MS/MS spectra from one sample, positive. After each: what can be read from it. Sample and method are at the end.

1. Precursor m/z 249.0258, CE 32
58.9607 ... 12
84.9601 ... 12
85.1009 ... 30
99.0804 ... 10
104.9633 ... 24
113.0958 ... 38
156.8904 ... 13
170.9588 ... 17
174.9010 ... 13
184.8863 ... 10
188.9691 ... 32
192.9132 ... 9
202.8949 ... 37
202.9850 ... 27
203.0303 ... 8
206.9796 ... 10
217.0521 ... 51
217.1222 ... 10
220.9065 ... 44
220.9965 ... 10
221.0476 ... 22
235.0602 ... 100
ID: Reads as inorganic or metal-containing ion. (p = 0.65) The spectrum may be mixed. Retention 11.2 min.

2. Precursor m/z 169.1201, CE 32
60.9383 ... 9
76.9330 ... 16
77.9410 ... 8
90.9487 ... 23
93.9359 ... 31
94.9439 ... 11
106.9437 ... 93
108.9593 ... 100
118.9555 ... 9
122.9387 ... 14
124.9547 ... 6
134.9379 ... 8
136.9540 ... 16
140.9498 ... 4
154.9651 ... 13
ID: Reads as inorganic or metal-containing ion. (p = 0.80) The spectrum may be mixed. Retention 11.2 min.

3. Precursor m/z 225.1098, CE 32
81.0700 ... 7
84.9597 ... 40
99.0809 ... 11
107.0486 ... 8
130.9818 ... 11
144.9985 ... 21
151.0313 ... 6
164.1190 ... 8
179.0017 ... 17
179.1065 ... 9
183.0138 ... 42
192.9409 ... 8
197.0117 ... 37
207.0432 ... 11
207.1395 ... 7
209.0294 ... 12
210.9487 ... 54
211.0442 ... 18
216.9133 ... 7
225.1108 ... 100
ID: Best ion formula, uncertain: C10H18NaO4+. Another ion of the same compound would help confirm this. Some main peaks are unassigned, so the spectrum may be mixed. The spectrum may be mixed. Retention 11.2 min.

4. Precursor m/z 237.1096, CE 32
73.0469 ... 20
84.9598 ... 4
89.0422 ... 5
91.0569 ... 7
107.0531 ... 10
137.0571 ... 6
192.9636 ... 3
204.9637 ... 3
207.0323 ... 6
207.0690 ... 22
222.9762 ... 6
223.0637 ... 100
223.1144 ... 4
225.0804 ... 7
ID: Reads as siloxane background ion. (p = 0.95) The spectrum may be mixed. Retention 11.1 min.

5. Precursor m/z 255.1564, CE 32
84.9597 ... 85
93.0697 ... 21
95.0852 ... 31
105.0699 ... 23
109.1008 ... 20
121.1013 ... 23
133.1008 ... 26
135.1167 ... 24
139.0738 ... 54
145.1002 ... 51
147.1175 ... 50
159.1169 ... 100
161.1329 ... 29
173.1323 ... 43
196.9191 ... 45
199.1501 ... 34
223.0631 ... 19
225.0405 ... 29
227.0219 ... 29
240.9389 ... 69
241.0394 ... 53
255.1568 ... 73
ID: Not annotated. The spectrum may be mixed. Retention 11.1 min.

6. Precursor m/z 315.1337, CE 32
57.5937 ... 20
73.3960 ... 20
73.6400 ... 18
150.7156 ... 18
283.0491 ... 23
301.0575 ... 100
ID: Best ion formula, uncertain: C17H19N2O4+. This scan alone may not settle the call. Some main peaks are unassigned, so the spectrum may be mixed. Retention 11.1 min.

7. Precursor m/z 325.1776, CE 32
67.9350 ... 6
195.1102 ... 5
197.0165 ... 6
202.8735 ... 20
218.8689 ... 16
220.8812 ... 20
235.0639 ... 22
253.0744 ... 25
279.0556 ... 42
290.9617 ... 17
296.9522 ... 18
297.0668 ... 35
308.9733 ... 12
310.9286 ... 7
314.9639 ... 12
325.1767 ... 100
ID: Composition C19H26NaO3+; not identified further. Another ion of the same compound would help confirm this. Some main peaks are unassigned, so the spectrum may be mixed. The spectrum may be mixed. Retention 11.2 min.

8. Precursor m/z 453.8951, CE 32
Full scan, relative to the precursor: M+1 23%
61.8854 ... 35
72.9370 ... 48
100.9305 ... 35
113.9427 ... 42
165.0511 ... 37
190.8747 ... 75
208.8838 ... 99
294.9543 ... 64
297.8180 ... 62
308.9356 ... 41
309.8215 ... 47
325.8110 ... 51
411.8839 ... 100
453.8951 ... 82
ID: Reads as inorganic or metal-containing ion. (p = 0.80). Retention 11.2 min.

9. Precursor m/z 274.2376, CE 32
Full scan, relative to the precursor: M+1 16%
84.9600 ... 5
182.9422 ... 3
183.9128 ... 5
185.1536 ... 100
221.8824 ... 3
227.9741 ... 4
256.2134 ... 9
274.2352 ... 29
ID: Ion C15H32NO3+, likely [M]+ of C15H32NO3; structure open. (p = 0.80). Retention 11.1 min.
Peak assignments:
  274.2352 precursor
  185.1536 C11H21O2+ loss of C4H11NO
Possible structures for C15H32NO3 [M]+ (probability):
  0.14 CCCCCCCCC(=O)OCC[N+](C)(C)CCO (in silico)
  0.86 not listed

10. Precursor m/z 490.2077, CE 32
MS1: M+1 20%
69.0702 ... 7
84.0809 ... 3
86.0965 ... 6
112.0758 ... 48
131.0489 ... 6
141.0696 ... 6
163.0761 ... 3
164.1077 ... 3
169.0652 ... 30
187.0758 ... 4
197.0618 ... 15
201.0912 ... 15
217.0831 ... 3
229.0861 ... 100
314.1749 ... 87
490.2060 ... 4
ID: Ion C25H32NO9+, likely [M+H]+ of C25H31NO9; structure open. (p = 0.89). Retention 11.2 min.
Peak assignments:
  490.2060 precursor
  314.1749 C19H24NO3+ loss of C6H8O6
  229.0861 C14H13O3+
  201.0912 C13H13O2+
  187.0758 C12H11O2+
  169.0652 C12H9O+
  141.0696 C11H9+
  131.0489 C9H7O+
  112.0758 C6H10NO+
  86.0965 C5H12N+
  69.0702 C5H9+
Possible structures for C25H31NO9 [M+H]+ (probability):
  0.15 COc1cc(C=CC=CC=CC(=O)N2CCCCC2)ccc1OC1OC(C(=O)O)C(O)C(O)C1O (in silico)
  0.85 not listed

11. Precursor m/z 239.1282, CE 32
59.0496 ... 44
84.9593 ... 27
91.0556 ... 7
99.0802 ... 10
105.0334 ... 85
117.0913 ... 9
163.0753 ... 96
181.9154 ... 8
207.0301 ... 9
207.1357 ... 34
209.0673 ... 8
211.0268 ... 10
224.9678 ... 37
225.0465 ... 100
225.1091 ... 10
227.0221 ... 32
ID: Best ion formula, uncertain: C13H19O4+. The call may need more than this one scan. The spectrum may be mixed. Retention 11.1 min.

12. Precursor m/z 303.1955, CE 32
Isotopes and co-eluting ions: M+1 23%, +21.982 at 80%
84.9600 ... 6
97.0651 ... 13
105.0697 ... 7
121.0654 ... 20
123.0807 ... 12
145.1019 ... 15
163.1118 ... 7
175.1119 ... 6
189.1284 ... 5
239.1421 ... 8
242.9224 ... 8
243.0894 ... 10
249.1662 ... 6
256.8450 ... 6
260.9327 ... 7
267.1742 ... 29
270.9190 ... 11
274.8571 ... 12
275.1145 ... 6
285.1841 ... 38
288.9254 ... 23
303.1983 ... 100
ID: Neutral losses: H2O to 285.1841, 2 H2O to 267.1742. By mass alone: 163.1118 C11H15O+, 123.0807 C8H11O+, 105.0697 C8H9+, 97.0651 C6H9O+. Retention 11.2 min.

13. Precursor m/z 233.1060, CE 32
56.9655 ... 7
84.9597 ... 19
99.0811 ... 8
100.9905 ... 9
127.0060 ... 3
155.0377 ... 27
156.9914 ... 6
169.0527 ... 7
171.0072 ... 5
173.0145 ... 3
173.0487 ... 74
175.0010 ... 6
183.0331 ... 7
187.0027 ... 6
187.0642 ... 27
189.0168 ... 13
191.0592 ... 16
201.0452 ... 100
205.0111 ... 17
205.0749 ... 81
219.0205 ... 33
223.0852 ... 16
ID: Neutral losses: C2H4 to 205.0749. By mass alone: 99.0811 C6H11O+. The spectrum may be mixed. Retention 11.2 min.

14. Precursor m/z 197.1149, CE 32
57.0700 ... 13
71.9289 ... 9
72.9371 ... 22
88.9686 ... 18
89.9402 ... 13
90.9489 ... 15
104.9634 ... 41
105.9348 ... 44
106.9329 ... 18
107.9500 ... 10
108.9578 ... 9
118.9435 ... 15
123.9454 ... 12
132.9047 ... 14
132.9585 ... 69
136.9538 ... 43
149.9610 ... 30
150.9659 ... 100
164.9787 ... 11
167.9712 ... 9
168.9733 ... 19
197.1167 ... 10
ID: Reads as inorganic or metal-containing ion. (p = 0.80) The spectrum may be mixed. Retention 11.1 min.

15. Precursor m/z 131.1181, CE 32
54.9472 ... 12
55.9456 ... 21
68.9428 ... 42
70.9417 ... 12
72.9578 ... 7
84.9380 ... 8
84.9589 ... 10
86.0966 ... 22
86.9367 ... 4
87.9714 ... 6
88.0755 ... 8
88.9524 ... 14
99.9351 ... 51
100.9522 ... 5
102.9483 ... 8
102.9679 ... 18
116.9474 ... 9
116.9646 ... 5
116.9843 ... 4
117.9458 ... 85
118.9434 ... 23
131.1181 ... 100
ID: Reads as inorganic or metal-containing ion. (p = 0.80) The spectrum may be mixed. Retention 11.2 min.

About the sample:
Species: Homo sapiens
MS platform: Thermo Q Exactive HF-X Orbitrap
Sample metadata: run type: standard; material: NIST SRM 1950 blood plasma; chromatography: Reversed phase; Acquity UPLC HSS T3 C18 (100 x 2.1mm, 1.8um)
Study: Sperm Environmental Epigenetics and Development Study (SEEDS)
